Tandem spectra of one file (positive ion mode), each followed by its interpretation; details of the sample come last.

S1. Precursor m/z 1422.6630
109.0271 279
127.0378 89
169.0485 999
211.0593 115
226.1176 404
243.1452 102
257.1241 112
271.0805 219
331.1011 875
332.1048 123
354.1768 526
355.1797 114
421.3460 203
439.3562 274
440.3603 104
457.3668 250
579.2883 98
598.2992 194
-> No annotation. RT 295 s.

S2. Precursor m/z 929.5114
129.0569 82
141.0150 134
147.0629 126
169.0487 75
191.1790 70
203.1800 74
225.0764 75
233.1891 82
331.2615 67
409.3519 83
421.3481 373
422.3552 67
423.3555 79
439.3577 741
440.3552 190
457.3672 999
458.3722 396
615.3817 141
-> C47H77O18+; most likely C47H76O18 as [M+H]+. No structure assigned. (p = 0.95). RT 299 s.
Assigned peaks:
169.0487 C8H9O4+
191.1790 C14H23+
233.1891 C16H25O+
331.2615 C22H35O2+
421.3481 C23H49O6+
457.3672 C30H49O3+
615.3817 C36H55O8+
Ranked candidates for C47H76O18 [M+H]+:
CC1OC(OC2C(OC3C(OC4CCC5(C)C(CCC6(C)C5CC=C5C7CC(C)(CO)CC(O)C7(C)CCC56C)C4(C)CO)OC(C(=O)O)C(O)C3O)OCC(O)C2O)C(O)C(O)C1O: 28%
CC1OC(OC2C(OC3C(OC4CCC5(C)C(CCC6(C)C5CC=C5C7CC(C)(C)C(O)C(O)C7(C)CCC56C)C4(C)CO)OC(C(=O)O)C(O)C3O)OCC(O)C2O)C(O)C(O)C1O: 3%
something else: 69%

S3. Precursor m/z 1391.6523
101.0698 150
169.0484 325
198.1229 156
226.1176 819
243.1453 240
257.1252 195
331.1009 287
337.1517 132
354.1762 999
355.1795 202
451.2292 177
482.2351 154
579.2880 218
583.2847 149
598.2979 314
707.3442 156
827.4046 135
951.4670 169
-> Fragments with one fitting formula: 101.0698 C4H9N2O+. RT 300 s.

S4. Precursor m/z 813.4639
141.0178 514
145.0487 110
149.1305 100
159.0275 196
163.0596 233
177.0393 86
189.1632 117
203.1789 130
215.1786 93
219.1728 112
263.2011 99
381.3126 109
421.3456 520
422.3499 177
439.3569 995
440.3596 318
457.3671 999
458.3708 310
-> Tentatively Kudzusaponin SA1, CC1(C)CC2C3=CCC4C5(C)CCC(OC6OC(C(=O)O)C(O)C(O)C6OC6OC(CO)C(O)C(O)C6O)C(C)(CO)C5CCC4(C)C3(C)CCC2(C)C(O)C1O or a related isomer (C42H68O15, [M+H]+). (p = 0.52). RT 301 s.
Assigned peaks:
141.0178 C6H5O4+
145.0487 C6H9O4+
149.1305 C11H17+
159.0275 C6H7O5+
163.0596 C6H11O5+
177.0393 C6H9O6+
189.1632 C14H21+
203.1789 C15H23+
215.1786 C16H23+
219.1728 C15H23O+
381.3126 C27H41O+
421.3456 C30H45O+
439.3569 C30H47O2+
457.3671 C30H49O3+
Ranked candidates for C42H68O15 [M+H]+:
Kudzusaponin SA1, CC1(C)CC2C3=CCC4C5(C)CCC(OC6OC(C(=O)O)C(O)C(O)C6OC6OC(CO)C(O)C(O)C6O)C(C)(CO)C5CCC4(C)C3(C)CCC2(C)C(O)C1O: 35%
CC1(CO)CCC2(CO)C(O)CC3(C)C(=CCC4C5(C)CCC(OC6OC(C(=O)O)C(O)C(OC7OC(CO)C(O)C(O)C7O)C6O)C(C)(C)C5CCC43C)C2C1: 4%
CC1(CO)CC(O)C2(C)CCC3(C)C(=CCC4C5(C)CCC(OC6OC(C(=O)O)C(O)C(O)C6OC6OC(CO)C(O)C(O)C6O)C(C)(CO)C5CCC43C)C2C1: 4%
something else: 57%

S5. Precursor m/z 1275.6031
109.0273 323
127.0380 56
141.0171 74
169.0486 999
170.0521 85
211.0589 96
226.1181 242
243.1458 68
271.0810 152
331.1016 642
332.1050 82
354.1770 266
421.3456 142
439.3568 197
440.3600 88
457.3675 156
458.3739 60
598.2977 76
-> [M+H]+ of C61H94O28; probably Soyasaponin Af, CC(=O)OCC1OC(OC2C(O)COC(OC3C(O)C(C)(C)CC4C5=CCC6C7(C)CCC(OC8OC(C(=O)O)C(O)C(O)C8OC8OC(CO)C(O)C(O)C8O)C(C)(CO)C7CCC6(C)C5(C)CCC43C)C2O)C(OC(C)=O)C(OC(C)=O)C1OC(C)=O or a near isomer. Likely class: Organooxygen compounds. (p = 0.75). RT 303 s.
Assigned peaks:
109.0273 C6H5O2+
127.0380 C6H7O3+
141.0171 C6H5O4+
169.0486 C8H9O4+
211.0589 C10H11O5+
226.1181 C12H18O4+•
271.0810 C12H15O7+
331.1016 C14H19O9+
421.3456 C30H45O+
439.3568 C30H47O2+
457.3675 C30H49O3+
Ranked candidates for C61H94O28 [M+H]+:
Soyasaponin Af, CC(=O)OCC1OC(OC2C(O)COC(OC3C(O)C(C)(C)CC4C5=CCC6C7(C)CCC(OC8OC(C(=O)O)C(O)C(O)C8OC8OC(CO)C(O)C(O)C8O)C(C)(CO)C7CCC6(C)C5(C)CCC43C)C2O)C(OC(C)=O)C(OC(C)=O)C1OC(C)=O: 75%
something else: 25%

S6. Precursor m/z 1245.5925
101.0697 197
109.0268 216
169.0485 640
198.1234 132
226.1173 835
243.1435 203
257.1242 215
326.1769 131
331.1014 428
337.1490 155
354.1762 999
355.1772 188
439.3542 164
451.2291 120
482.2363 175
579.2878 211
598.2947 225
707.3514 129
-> C60H93O27+; most likely C60H92O27 as [M+H]+. No structure assigned. (p = 0.74). RT 306 s.
Assigned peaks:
109.0268 C6H5O2+
169.0485 C8H9O4+
226.1173 C12H18O4+•
331.1014 C14H19O9+
337.1490 C14H25O9+
439.3542 C30H47O2+
451.2291 C24H35O8+
Ranked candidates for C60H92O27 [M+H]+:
Soyasaponin Ah, CC(=O)OCC1OC(OC2C(O)COC(OC3C(O)C(C)(C)CC4C5=CCC6C7(C)CCC(OC8OC(C(=O)O)C(O)C(O)C8OC8OCC(O)C(O)C8O)C(C)(CO)C7CCC6(C)C5(C)CCC43C)C2O)C(OC(C)=O)C(OC(C)=O)C1OC(C)=O: 13%
something else: 87%

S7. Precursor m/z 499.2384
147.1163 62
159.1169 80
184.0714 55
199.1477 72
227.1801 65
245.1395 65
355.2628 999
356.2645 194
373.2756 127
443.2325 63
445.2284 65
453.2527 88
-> Fragments with one fitting formula: 159.1169 C12H15+, 147.1163 C11H15+. RT 312 s.

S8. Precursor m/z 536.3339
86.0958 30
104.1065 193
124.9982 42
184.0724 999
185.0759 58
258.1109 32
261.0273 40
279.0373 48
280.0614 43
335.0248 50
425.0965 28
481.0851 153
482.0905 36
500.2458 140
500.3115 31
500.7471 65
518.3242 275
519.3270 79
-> Probably PC 18:1, C26H50NO8P, as [M+H]+. (p = 0.81). RT 314 s.
Assigned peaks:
104.1065 C5H14NO+
124.9982 C2H6O4P+
184.0724 C5H15NO4P+
518.3242 C26H49NO7P+ (loss of H2O)

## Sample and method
Source: Mus musculus
Instrument: maXis
Preparation in this study: Standard methanol extraction; Bruker maXis Impact, C18 reversed-phase UHPLC, positive-mode LC-MS/MS, 12 min gradient, 5 uL injection.
Study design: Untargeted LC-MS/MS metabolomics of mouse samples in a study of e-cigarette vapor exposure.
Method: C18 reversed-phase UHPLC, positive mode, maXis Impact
Extract: methanol
Study: SEED - - E-cig
